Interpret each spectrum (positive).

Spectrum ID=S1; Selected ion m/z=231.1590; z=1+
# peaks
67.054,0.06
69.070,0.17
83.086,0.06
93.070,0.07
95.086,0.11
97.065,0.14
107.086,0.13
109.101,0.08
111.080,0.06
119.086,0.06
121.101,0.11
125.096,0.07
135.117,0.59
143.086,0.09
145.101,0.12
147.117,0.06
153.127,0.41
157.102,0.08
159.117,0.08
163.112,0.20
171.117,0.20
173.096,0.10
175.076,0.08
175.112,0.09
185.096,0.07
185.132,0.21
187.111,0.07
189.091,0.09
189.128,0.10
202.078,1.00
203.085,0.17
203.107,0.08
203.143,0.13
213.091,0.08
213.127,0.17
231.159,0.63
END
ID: Ion formula C12H23O4+; adduct and structure open. A better scan would help confirm this. It comes off at 8.3 min.

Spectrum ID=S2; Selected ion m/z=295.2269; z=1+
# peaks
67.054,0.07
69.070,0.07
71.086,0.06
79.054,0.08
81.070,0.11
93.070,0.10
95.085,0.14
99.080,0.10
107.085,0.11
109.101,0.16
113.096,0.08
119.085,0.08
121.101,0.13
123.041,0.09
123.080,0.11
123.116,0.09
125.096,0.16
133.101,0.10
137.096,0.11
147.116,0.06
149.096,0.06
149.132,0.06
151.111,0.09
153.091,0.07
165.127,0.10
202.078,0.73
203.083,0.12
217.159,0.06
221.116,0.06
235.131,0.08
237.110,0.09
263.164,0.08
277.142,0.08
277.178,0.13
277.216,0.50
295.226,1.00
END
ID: C18H31O3+; most likely C18H30O3 as [M+H]+. No structure assigned. It comes off at 8.3 min.
Peak assignments: 67.054 C5H7+; 69.070 C5H9+; 71.086 C5H11+; 79.054 C6H7+; 81.070 C6H9+; 93.070 C7H9+; 95.085 C7H11+; 99.080 C6H11O+ loss of C12H20O2; 107.085 C8H11+ loss of C10H20O3; 109.101 C8H13+ loss of C10H18O3; 113.096 C7H13O+ loss of C11H18O2; 119.085 C9H11+ loss of C9H20O3; 123.116 C9H15+ loss of C9H16O3; 125.096 C8H13O+ loss of C10H18O2; 133.101 C10H13+ loss of C8H18O3; 137.096 C9H13O+ loss of C9H18O2; 147.116 C11H15+ loss of C7H16O3; 149.096 C10H13O+ loss of C8H18O2; 149.132 C11H17+ loss of C7H14O3; 151.111 C10H15O+ loss of C8H16O2; 153.091 C9H13O2+ loss of C9H18O; 165.127 C11H17O+ loss of C7H14O2; 217.159 C15H21O+ loss of C3H10O2; 277.216 C18H29O2+ loss of H2O; 295.226 C18H31O3+ precursor

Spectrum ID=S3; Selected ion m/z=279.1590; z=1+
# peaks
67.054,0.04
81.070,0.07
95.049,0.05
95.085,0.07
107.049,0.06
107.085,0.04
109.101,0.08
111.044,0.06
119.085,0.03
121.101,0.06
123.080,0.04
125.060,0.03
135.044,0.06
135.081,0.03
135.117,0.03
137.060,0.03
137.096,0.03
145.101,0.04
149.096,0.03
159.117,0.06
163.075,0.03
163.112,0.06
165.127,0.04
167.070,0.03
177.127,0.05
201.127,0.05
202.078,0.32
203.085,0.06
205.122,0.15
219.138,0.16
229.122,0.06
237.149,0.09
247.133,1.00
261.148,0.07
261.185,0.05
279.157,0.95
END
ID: Precursor loses CH4O to 247.133, C2H4O2 to 219.138. Small ions: 163.112 C11H15O+, 159.117 C12H15+, 111.044 C6H7O2+, 109.101 C8H13+, 107.049 C7H7O+, 95.085 C7H11+, 95.049 C6H7O+, 81.070 C6H9+. No formula scored well. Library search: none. It comes off at 8.5 min.

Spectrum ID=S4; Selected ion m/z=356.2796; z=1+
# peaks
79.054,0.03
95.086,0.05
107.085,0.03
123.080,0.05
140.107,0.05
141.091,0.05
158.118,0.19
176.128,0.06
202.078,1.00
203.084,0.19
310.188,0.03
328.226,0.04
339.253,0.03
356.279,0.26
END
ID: Tentative composition C20H38NO4+. This spectrum alone may not be enough to confirm it. Much of the strong signal is not assigned to this ion. It comes off at 8.5 min.

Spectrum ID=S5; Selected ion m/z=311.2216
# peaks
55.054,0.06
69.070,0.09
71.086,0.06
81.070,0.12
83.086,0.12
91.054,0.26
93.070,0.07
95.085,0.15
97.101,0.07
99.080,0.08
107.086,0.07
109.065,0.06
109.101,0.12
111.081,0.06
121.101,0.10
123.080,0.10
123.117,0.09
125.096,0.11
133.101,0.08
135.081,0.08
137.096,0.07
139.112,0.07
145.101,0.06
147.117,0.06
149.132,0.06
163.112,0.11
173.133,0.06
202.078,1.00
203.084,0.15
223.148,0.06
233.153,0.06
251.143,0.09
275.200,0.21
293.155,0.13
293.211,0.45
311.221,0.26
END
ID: Ion formula C18H31O4+; adduct and structure open. It comes off at 8.5 min.
Peak assignments: 55.054 C4H7+; 69.070 C5H9+; 71.086 C5H11+; 81.070 C6H9+; 83.086 C6H11+; 91.054 C7H7+; 93.070 C7H9+; 95.085 C7H11+; 97.101 C7H13+; 99.080 C6H11O+; 107.086 C8H11+; 109.065 C7H9O+; 109.101 C8H13+; 111.081 C7H11O+; 123.117 C9H15+ loss of C9H16O4; 125.096 C8H13O+ loss of C10H18O3; 133.101 C10H13+ loss of C8H18O4; 135.081 C9H11O+ loss of C9H20O3; 137.096 C9H13O+ loss of C9H18O3; 139.112 C9H15O+ loss of C9H16O3; 145.101 C11H13+ loss of C7H18O4; 147.117 C11H15+ loss of C7H16O4; 149.132 C11H17+ loss of C7H14O4; 163.112 C11H15O+ loss of C7H16O3; 223.148 C17H19+ loss of CH12O4; 233.153 C15H21O2+ loss of C3H10O2; 275.200 C18H27O2+ loss of 2 H2O; 293.211 C18H29O3+ loss of H2O; 311.221 C18H31O4+ precursor

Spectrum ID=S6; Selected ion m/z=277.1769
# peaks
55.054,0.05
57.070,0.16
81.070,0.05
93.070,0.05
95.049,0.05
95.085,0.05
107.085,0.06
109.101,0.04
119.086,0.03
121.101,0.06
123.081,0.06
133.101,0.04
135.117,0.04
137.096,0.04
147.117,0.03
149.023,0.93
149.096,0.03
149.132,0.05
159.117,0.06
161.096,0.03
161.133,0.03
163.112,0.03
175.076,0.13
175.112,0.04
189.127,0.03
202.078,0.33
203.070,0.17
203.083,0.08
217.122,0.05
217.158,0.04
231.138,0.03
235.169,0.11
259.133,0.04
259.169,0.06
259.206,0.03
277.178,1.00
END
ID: Ion formula C15H26NaO3+; adduct and structure open. This ion alone may not settle the call. It comes off at 8.6 min.

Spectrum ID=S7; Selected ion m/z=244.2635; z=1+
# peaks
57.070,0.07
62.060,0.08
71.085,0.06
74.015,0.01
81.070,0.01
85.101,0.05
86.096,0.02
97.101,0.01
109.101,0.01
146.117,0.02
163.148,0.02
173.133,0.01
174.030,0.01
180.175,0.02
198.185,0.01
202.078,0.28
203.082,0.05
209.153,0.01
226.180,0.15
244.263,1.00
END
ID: Tentative composition C15H34NO+. This spectrum alone may not be enough to confirm it. It comes off at 8.4 min.

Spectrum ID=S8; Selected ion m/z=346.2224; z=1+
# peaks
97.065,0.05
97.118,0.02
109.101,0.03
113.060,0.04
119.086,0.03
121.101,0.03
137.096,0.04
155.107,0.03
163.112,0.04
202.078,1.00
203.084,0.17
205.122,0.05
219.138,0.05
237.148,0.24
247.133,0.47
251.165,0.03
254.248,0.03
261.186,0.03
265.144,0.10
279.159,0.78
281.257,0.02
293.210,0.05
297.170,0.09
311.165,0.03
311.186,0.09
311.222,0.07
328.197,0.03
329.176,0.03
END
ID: Tentative composition C17H32NO6+. This spectrum alone may not be enough to confirm it. It comes off at 8.5 min.
Peak assignments: 97.065 C6H9O+; 219.138 C14H19O2+ loss of C3H13NO4; 237.148 C14H21O3+ loss of C3H11NO3; 247.133 C15H19O3+ loss of C2H13NO3; 265.144 C15H21O4+ loss of C2H11NO2; 279.159 C16H23O4+ loss of CH9NO2; 297.170 C16H25O5+ loss of CH7NO; 311.186 C17H27O5+ loss of H2O + NH3

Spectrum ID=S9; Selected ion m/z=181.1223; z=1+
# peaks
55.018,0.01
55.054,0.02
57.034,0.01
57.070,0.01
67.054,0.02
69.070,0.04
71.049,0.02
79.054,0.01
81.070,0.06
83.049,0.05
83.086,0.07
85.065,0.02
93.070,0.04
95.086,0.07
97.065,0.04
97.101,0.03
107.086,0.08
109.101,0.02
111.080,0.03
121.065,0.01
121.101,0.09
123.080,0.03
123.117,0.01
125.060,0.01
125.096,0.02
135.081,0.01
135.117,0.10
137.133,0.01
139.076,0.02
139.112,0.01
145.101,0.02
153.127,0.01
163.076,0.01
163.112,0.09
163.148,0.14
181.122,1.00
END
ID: C11H17O2+; most likely C11H16O2 as [M+H]+. No structure assigned. It comes off at 8.5 min.
Peak assignments: 55.018 C3H3O+ loss of C8H14O; 55.054 C4H7+ loss of C7H10O2; 57.034 C3H5O+ loss of C8H12O; 57.070 C4H9+ loss of C7H8O2; 67.054 C5H7+ loss of C6H10O2; 69.070 C5H9+ loss of C6H8O2; 71.049 C4H7O+ loss of C7H10O; 79.054 C6H7+ loss of C5H10O2; 81.070 C6H9+ loss of C5H8O2; 83.049 C5H7O+ loss of C6H10O; 83.086 C6H11+ loss of C5H6O2; 85.065 C5H9O+ loss of C6H8O; 93.070 C7H9+ loss of C4H8O2; 95.086 C7H11+ loss of C4H6O2; 97.065 C6H9O+ loss of C5H8O; 97.101 C7H13+ loss of C4H4O2; 107.086 C8H11+ loss of C3H6O2; 109.101 C8H13+ loss of C3H4O2; 111.080 C7H11O+ loss of C4H6O; 121.065 C8H9O+ loss of C3H8O; 123.117 C9H15+ loss of C2H2O2; 125.060 C7H9O2+ loss of C4H8; 125.096 C8H13O+ loss of C3H4O; 135.081 C9H11O+ loss of C2H6O; 135.117 C10H15+ loss of CH2O2; 137.133 C10H17+ loss of CO2; 139.076 C8H11O2+ loss of C3H6; 139.112 C9H15O+ loss of C2H2O; 145.101 C11H13+ loss of 2 H2O; 153.127 C10H17O+ loss of CO; 163.112 C11H15O+ loss of H2O; 181.122 C11H17O2+ precursor

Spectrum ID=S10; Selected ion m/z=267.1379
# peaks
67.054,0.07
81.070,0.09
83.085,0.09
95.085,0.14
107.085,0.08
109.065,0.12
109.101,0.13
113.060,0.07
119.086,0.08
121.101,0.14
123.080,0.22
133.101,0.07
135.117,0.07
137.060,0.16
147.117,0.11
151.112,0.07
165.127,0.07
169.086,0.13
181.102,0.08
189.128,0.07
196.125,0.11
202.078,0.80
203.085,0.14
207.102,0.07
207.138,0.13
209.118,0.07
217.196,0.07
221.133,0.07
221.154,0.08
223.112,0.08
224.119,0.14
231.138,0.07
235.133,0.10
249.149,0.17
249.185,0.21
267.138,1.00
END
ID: Tentative composition C18H19O2+. It comes off at 8.5 min.
Peak assignments: 67.054 C5H7+; 81.070 C6H9+ loss of C12H10O2; 83.085 C6H11+ loss of C12H8O2; 95.085 C7H11+ loss of C11H8O2; 107.085 C8H11+ loss of C10H8O2; 109.065 C7H9O+ loss of C11H10O; 109.101 C8H13+ loss of C10H6O2; 113.060 C6H9O2+ loss of C12H10; 119.086 C9H11+ loss of C9H8O2; 133.101 C10H13+ loss of C8H6O2; 135.117 C10H15+ loss of C8H4O2; 137.060 C8H9O2+ loss of C10H10; 147.117 C11H15+ loss of C7H4O2; 151.112 C10H15O+ loss of C8H4O; 181.102 C14H13+ loss of C4H6O2; 196.125 C15H16+•; 221.133 C17H17+ loss of CH2O2; 223.112 C16H15O+ loss of C2H4O; 267.138 C18H19O2+ precursor

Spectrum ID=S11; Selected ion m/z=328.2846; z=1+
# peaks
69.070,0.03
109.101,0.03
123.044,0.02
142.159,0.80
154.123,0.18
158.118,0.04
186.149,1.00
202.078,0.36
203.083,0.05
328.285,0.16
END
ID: Tentative composition C19H38NO3+. It comes off at 8.3 min.
Peak assignments: 142.159 C9H20N+ loss of C10H18O3; 154.123 C9H16NO+ loss of C10H22O2; 186.149 C10H20NO2+ loss of C9H18O; 328.285 C19H38NO3+ precursor

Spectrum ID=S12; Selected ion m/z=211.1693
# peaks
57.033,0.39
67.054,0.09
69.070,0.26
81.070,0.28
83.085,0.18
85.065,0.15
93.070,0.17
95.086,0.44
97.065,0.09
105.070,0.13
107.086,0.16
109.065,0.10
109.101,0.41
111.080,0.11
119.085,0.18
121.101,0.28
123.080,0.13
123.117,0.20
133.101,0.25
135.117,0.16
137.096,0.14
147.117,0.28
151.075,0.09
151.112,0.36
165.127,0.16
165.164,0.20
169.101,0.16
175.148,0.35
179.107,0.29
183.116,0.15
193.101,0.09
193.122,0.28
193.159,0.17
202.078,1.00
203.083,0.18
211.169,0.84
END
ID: Ion formula C13H23O2+; adduct and structure open. It comes off at 8.6 min.
Peak assignments: 57.033 C3H5O+ loss of C10H18O; 67.054 C5H7+ loss of C8H16O2; 69.070 C5H9+ loss of C8H14O2; 81.070 C6H9+ loss of C7H14O2; 83.085 C6H11+ loss of C7H12O2; 85.065 C5H9O+ loss of C8H14O; 93.070 C7H9+ loss of C6H14O2; 95.086 C7H11+ loss of C6H12O2; 97.065 C6H9O+ loss of C7H14O; 105.070 C8H9+ loss of C5H14O2; 107.086 C8H11+ loss of C5H12O2; 109.065 C7H9O+ loss of C6H14O; 109.101 C8H13+ loss of C5H10O2; 111.080 C7H11O+ loss of C6H12O; 123.117 C9H15+ loss of C4H8O2; 133.101 C10H13+ loss of C3H10O2; 135.117 C10H15+ loss of C3H8O2; 137.096 C9H13O+ loss of C4H10O; 147.117 C11H15+ loss of C2H8O2; 151.112 C10H15O+ loss of C3H8O; 165.127 C11H17O+ loss of C2H6O; 165.164 C12H21+ loss of CH2O2; 175.148 C13H19+ loss of 2 H2O; 193.159 C13H21O+ loss of H2O; 211.169 C13H23O2+ precursor

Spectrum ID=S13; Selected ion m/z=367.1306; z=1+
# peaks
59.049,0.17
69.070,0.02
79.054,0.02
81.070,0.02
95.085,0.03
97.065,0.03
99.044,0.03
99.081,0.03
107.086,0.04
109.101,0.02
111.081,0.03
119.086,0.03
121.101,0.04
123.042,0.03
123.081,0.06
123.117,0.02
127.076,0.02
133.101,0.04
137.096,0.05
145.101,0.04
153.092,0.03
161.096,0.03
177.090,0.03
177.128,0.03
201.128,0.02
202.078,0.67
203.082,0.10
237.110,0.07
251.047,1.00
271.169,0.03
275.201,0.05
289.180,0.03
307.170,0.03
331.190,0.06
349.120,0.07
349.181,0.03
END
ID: Candidate ion formulas, none certain: C18H24O6P+ (73% of fragment height). Top candidate: [M+H]+ of C18H23O6P. If C18H24O6P+: main product ions: 349.120 C18H22O5P+, 251.047 C12H12O4P+, 137.096 C9H13O+, 133.101 C10H13+, 107.086 C8H11+, 59.049 C3H7O+. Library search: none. It comes off at 8.4 min.

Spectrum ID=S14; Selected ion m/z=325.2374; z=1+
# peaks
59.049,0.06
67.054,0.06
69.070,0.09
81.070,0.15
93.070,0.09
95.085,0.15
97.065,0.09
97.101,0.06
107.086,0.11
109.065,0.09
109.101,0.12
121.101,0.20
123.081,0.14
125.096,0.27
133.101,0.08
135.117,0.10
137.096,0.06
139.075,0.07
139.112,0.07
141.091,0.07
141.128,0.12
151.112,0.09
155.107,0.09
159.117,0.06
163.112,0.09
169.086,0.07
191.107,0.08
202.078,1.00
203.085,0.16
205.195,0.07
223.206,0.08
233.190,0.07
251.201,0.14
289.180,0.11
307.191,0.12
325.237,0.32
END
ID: Tentative composition C19H33O4+. A better scan would help confirm this. It comes off at 8.4 min.
Peak assignments: 59.049 C3H7O+; 67.054 C5H7+; 69.070 C5H9+; 81.070 C6H9+; 93.070 C7H9+; 95.085 C7H11+; 97.065 C6H9O+; 97.101 C7H13+; 107.086 C8H11+; 109.065 C7H9O+; 109.101 C8H13+; 125.096 C8H13O+; 133.101 C10H13+ loss of C9H20O4; 135.117 C10H15+ loss of C9H18O4; 137.096 C9H13O+ loss of C10H20O3; 139.075 C8H11O2+ loss of C11H22O2; 139.112 C9H15O+ loss of C10H18O3; 141.091 C8H13O2+ loss of C11H20O2; 141.128 C9H17O+ loss of C10H16O3; 151.112 C10H15O+ loss of C9H18O3; 155.107 C9H15O2+ loss of C10H18O2; 159.117 C12H15+ loss of C7H18O4; 163.112 C11H15O+ loss of C8H18O3; 169.086 C9H13O3+ loss of C10H20O; 205.195 C15H25+ loss of C4H8O4; 223.206 C15H27O+ loss of C4H6O3; 233.190 C16H25O+ loss of C3H8O3; 251.201 C16H27O2+ loss of C3H6O2; 325.237 C19H33O4+ precursor

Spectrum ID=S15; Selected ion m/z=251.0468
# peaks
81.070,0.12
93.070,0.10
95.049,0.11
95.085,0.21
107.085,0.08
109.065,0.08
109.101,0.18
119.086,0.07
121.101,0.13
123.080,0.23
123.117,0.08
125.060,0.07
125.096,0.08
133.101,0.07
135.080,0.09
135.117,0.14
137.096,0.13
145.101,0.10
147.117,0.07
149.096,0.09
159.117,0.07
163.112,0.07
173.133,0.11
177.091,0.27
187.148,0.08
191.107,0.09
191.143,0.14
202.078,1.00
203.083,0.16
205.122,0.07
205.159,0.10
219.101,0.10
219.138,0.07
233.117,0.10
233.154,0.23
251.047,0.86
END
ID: Small ions: 135.080 C9H11O+, 125.060 C7H9O2+, 119.086 C9H11+, 109.065 C7H9O+, 107.085 C8H11+, 95.049 C6H7O+, 93.070 C7H9+, 81.070 C6H9+. No formula scored well. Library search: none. It comes off at 8.4 min.

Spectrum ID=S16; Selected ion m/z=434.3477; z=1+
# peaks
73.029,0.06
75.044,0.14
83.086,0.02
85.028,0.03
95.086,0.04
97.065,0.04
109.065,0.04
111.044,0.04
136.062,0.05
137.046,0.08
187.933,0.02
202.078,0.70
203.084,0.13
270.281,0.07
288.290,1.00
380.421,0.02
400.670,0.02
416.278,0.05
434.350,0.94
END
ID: Ion formula C23H48NO6+; adduct and structure open. A better scan would help confirm this. It comes off at 8.4 min.
Peak assignments: 73.029 C3H5O2+; 75.044 C3H7O2+; 288.290 C17H38NO2+ loss of C6H10O4; 434.350 C23H48NO6+ precursor

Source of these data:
Listed for the study as a whole: Synechococcus, environmental samples
Mass spectrometer: Orbitrap Exploris 480
Material: DOM extract with high algal extract (45 ug)
Method: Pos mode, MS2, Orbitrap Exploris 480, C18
Dataset: DOM Interlab Ring Trial LCMS - Lab 26
